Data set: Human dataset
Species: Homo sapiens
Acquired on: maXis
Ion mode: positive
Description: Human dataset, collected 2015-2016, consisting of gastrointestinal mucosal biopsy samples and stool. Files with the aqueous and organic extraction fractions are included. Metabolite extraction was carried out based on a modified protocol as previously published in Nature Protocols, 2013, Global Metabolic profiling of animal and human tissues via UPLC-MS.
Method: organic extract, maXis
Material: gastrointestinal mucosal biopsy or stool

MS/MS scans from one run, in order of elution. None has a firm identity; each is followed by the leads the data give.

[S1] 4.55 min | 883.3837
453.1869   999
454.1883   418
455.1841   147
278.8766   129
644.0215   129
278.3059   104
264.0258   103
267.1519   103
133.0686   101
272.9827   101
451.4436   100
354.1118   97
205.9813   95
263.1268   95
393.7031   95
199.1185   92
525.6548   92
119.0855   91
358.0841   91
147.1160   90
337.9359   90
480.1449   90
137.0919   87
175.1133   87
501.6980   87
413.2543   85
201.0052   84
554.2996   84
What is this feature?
Ion formula probably C48H60NaO14+. This ion alone may not settle the call.
Assigned peaks: m/z 119.0855 C9H11+; m/z 147.1160 C11H15+; m/z 263.1268 C15H19O4+; m/z 264.0258 C12H8O7+•; m/z 455.1841 C29H27O5+

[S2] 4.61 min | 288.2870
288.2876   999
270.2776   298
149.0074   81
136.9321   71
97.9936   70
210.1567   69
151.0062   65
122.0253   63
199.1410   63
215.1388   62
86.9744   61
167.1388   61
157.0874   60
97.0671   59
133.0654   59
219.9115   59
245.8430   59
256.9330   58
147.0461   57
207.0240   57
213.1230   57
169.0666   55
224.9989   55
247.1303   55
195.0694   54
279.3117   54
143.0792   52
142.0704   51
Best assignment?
Ion formula probably C17H38NO2+. A better scan would help confirm this.

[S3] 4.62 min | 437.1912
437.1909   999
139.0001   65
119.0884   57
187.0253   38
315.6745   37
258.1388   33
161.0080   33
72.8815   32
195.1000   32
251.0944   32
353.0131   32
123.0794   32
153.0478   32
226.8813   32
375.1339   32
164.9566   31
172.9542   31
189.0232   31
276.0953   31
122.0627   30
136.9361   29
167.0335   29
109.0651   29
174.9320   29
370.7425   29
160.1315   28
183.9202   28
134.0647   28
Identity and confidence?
Ion formula probably C24H30NaO6+. A better scan would help confirm this.

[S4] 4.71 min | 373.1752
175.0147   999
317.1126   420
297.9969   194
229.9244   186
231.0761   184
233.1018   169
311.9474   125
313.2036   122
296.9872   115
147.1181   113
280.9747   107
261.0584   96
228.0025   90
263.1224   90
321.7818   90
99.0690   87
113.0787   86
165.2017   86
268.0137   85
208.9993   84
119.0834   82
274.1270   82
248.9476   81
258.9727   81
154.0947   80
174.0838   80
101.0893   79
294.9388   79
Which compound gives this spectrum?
Ion formula probably C20H25N2O5+.

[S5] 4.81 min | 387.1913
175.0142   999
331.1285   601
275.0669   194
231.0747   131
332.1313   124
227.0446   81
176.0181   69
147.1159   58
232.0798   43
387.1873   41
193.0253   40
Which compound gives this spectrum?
Ion formula probably C19H32O6P+.
Assigned peaks: m/z 147.1159 C11H15+; m/z 175.0142 C6H8O4P+; m/z 193.0253 C6H10O5P+; m/z 275.0669 C11H16O6P+; m/z 331.1285 C15H24O6P+ (C4H8 lost); m/z 387.1873 precursor
Candidates for C19H31O6P [M+H]+, with the chance of each: 0.18 CC(C)(C)c1ccc(OP2(=O)OCC(CO)(CO)CO2)c(C(C)(C)C)c1 (in silico); 0.82 none of these

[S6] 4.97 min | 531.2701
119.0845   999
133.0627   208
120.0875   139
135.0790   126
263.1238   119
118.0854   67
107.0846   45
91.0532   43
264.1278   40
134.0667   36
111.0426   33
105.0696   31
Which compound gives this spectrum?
Fragments with one fitting formula: 119.0845 C9H11+, 118.0854 C5H12NO2+.

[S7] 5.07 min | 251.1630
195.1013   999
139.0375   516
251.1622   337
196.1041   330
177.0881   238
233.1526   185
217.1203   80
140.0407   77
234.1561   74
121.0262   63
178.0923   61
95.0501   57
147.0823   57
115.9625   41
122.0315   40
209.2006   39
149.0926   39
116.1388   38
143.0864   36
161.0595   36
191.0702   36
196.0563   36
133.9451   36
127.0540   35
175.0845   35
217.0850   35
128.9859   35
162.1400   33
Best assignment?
Ion C15H23O3+, likely [M+H]+ of C15H22O3; structure open. A better scan would help confirm this.
Assigned peaks: m/z 139.0375 C7H7O3+; m/z 195.1013 C11H15O3+ (C4H8 lost); m/z 233.1526 C15H21O2+ (H2O lost); m/z 251.1622 precursor

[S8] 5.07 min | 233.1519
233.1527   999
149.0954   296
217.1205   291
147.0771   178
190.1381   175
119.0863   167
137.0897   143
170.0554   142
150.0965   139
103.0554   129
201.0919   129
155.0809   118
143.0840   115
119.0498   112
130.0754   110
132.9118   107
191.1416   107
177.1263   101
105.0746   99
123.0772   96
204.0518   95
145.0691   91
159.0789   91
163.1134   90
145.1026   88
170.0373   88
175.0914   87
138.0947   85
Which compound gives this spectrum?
Ion formula C15H21O2+; adduct and structure open. A better scan would help confirm this.
